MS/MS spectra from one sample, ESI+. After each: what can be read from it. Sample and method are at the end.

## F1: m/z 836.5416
strong (>30%): 86.0969 [C5H12N+] 184.0733 653.4744 777.4676 836.5396 [precursor]
medium (5-30%): 92.0237 124.9996 146.9817 [C2H5NaO4P+] 654.4798
weak (<5%): 71.0736 92.9501 368.2501 778.4668
Best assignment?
Best ion formula, uncertain: C44H80NNaO10P+. Class: Glycerophospholipids. Retention 408 s.

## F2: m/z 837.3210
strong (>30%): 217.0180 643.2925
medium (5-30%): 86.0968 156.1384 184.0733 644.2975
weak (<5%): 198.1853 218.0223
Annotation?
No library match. No formula scored well. By mass alone: 156.1384 C9H18NO+, 86.0968 C5H12N+. Retention 425 s.

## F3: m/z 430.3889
strong (>30%): 60.0816 [C3H10N+]
medium (5-30%): 116.9681 195.0361 237.0828
weak (<5%): 92.0198 150.0584
Identity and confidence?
Best ion formula, uncertain: C25H52NO4+. Retention 427 s.

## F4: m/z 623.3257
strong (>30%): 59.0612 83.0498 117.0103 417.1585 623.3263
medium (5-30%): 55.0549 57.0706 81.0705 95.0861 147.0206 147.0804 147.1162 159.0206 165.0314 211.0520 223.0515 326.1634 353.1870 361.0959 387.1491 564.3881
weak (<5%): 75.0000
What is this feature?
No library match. No formula scored well. By mass alone: 95.0861 C7H11+, 83.0498 C5H7O+, 81.0705 C6H9+. Retention 434 s.

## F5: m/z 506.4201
strong (>30%): 59.0612 60.0816
medium (5-30%): 85.1015 [C6H13+] 92.0227 149.0232 [C8H5O3+]
weak (<5%): 57.0705 [C4H9+] 58.0659 71.0865 81.0702 93.0700 95.0858 [C7H11+] 97.0545 97.1015 116.0275 116.9690 121.1011 [C9H13+] 211.0705 229.8983
Identity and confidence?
Best ion formula, uncertain: C31H56NO4+. The call may need more than this one scan. Retention 443 s.

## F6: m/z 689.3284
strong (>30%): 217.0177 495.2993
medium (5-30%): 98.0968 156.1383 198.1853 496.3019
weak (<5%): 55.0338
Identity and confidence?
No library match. No formula scored well. By mass alone: 156.1383 C9H18NO+, 98.0968 C6H12N+. Retention 449 s.

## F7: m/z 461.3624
strong (>30%): 461.3616 [precursor]
medium (5-30%): 57.0706 [C4H9+] 67.0548 [C5H7+] 69.0706 [C5H9+] 71.0861 [C5H11+] 79.0547 [C6H7+] 81.0706 [C6H9+] 83.0860 [C6H11+] 92.0202 93.0702 [C7H9+] 95.0858 [C7H11+] 105.0703 [C8H9+] 107.0854 [C8H11+] 109.1016 [C8H13+] 119.0860 [C9H11+] 135.1168 [C10H15+] 147.1168 [C11H15+] 161.1327 [C12H17+] 393.3149 411.3253 443.3515
weak (<5%): 429.3349
What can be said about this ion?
The ion is C29H49O4+. Retention 451 s.

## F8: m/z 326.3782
strong (>30%): 326.3778 [precursor]
medium (5-30%): 57.0707 [C4H9+] 69.0705 [C5H9+] 71.0860 [C5H11+] 98.9844 240.2689 [C16H34N+]
weak (<5%): 70.0657 85.1017 [C6H13+] 92.0225 97.1017 [C7H13+] 284.2947
Which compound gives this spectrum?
The ion is C22H48N+. Class: Organonitrogen compounds. Retention 458 s.

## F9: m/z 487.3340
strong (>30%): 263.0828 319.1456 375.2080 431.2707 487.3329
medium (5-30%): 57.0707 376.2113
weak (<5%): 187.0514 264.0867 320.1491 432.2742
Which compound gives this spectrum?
Ion C30H48O3P+, likely [M+H]+ of C30H47O3P; structure open. Retention 495 s.

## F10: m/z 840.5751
strong (>30%): 184.0734 [C5H15NO4P+]
medium (5-30%): 86.0970 [C5H12N+] 124.9999 [C2H6O4P+] 840.5764 [precursor]
weak (<5%): 60.0816 92.0207
Identity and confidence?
Best ion formula, uncertain: C46H83NO10P+. Another ion of the same compound would help confirm this. Retention 496 s.

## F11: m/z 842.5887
strong (>30%): 184.0733 [C5H15NO4P+]
medium (5-30%): 60.0815 [C3H10N+] 86.0970 [C5H12N+] 125.0002 [C2H6O4P+] 842.5938 [precursor]
weak (<5%): 59.0613 92.0238
Best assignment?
Tentatively the lipid PC 38:4;O2 (C46H84NO10P, [M+H]+). Retention 513 s.

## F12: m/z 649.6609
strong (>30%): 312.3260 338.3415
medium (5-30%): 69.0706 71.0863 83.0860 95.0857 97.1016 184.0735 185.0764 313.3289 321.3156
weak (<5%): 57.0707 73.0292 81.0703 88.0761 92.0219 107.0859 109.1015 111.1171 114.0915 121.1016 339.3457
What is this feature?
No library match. No formula scored well. By mass alone: 97.1016 C7H13+, 95.0857 C7H11+, 83.0860 C6H11+, 71.0863 C5H11+. Retention 516 s.

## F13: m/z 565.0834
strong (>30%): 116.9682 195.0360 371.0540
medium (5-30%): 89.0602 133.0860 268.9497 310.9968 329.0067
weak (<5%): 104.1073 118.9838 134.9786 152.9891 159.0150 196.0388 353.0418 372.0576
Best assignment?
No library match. No formula scored well. By mass alone: 133.0860 C6H13O3+, 89.0602 C4H9O2+. Retention 547 s.

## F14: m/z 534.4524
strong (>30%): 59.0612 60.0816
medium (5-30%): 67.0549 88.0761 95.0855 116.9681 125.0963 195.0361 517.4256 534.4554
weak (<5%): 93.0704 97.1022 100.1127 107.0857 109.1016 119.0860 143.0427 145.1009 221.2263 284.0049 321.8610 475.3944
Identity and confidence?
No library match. No formula scored well. By mass alone: 125.0963 C8H13O+, 95.0855 C7H11+, 88.0761 C4H10NO+, 67.0549 C5H7+. Retention 555 s.

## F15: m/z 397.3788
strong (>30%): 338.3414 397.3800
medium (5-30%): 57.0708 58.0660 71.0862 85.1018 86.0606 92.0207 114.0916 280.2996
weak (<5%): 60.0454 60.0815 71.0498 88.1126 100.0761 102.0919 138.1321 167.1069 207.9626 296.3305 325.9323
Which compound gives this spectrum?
Best ion formula, uncertain: C24H49N2O2+. Retention 558 s.

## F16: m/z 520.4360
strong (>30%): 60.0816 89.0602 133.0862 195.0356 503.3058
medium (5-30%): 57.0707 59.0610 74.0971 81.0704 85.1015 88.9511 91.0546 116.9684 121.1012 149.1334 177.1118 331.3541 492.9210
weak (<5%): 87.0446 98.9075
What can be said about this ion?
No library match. No formula scored well. By mass alone: 149.1334 C11H17+, 133.0862 C6H13O3+, 121.1012 C9H13+, 91.0546 C7H7+, 89.0602 C4H9O2+, 85.1015 C6H13+, 81.0704 C6H9+, 74.0971 C4H12N+, 59.0610 C2H7N2+. Possible markers: 133.0862 (polyethylene glycol unit), 89.0602 (polyethylene glycol unit). Retention 558 s.

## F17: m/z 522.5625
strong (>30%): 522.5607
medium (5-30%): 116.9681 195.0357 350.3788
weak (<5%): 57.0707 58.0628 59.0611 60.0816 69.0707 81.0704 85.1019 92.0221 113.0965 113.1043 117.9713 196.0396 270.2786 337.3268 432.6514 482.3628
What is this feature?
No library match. No formula scored well. By mass alone: 113.0965 C7H13O+, 85.1019 C6H13+, 81.0704 C6H9+. Retention 567 s.

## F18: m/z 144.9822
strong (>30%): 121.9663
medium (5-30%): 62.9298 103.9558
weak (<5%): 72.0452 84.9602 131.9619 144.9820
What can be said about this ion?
Reads as inorganic or metal-containing ion. Retention 575 s.

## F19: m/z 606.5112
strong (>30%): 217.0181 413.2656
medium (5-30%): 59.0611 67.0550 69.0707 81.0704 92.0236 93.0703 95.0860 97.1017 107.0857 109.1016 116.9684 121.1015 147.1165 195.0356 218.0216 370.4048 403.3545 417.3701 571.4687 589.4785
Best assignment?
Best ion formula, uncertain: C37H68NO5+. Retention 582 s.

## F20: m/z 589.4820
strong (>30%): 59.0611 67.0549 [C5H7+] 69.0705 [C5H9+] 81.0704 [C6H9+] 83.0861 [C6H11+] 92.0199 93.0703 [C7H9+] 95.0861 [C7H11+] 97.1016 [C7H13+] 107.0859 [C8H11+] 109.1015 [C8H13+] 571.4759
medium (5-30%): 55.0550 [C4H7+] 91.0548 [C7H7+] 104.1074 105.0705 [C8H9+] 119.0859 [C9H11+] 121.1015 [C9H13+] 123.1169 [C9H15+] 125.0960 [C8H13O+] 133.1011 [C10H13+] 145.1007 [C11H13+]
Identity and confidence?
Best ion formula, uncertain: C37H65O5+. Retention 610 s.

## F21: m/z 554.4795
strong (>30%): 59.0612 67.0549 [C5H7+] 69.0706 [C5H9+] 71.0862 [C5H11+] 81.0705 [C6H9+] 83.0861 [C6H11+] 93.0703 [C7H9+] 95.0861 [C7H11+] 109.1016 [C8H13+] 519.4402
medium (5-30%): 57.0708 [C4H9+] 73.0292 [C3H5O2+] 79.0548 [C6H7+] 97.1015 [C7H13+] 107.0858 [C8H11+] 121.1016 [C9H13+] 123.1173 [C9H15+] 133.1012 [C10H13+] 207.1744 [C14H23O+] 251.2013 [C16H27O2+] 469.4096 535.6005
What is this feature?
Best ion formula, uncertain: C33H64NO5+. This scan alone may not settle the call. Retention 610 s.

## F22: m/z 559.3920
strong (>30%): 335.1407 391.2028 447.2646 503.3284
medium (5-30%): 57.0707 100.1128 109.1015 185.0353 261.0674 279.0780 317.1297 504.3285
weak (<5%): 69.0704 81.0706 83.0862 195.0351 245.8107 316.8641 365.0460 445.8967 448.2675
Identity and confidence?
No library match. No formula scored well. By mass alone: 109.1015 C8H13+, 100.1128 C6H14N+. Retention 617 s.

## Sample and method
Sample origin: Homo sapiens
Acquired on: Q-Exactive MS
Study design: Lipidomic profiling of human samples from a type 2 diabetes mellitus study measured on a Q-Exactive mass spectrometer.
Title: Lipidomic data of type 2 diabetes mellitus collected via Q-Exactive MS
Tags: metabolomics
Repository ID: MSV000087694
